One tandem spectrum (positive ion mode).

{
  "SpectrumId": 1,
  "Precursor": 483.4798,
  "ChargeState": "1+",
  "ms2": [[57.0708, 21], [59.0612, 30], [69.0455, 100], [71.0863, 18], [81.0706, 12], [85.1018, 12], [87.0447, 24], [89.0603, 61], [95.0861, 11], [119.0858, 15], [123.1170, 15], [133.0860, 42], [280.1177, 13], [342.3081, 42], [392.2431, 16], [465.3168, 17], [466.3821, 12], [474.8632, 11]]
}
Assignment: By mass alone: 95.0861 C7H11+, 89.0603 C4H9O2+, 87.0447 C4H7O2+, 85.1018 C6H13+, 81.0706 C6H9+, 71.0863 C5H11+, 69.0455 C3H5N2+, 59.0612 C2H7N2+. Possible markers: 89.0603 (polyethylene glycol unit). Collision energy 25.

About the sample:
Organism or sample type: Mus musculus
MS platform: Thermo Q Exactive Plus Orbitrap
Sample: material: liver; treatment: vehicle (PBS); time: 12 weeks; sample source: Liver; condition: PBS; chromatography: None (Direct infusion)
Data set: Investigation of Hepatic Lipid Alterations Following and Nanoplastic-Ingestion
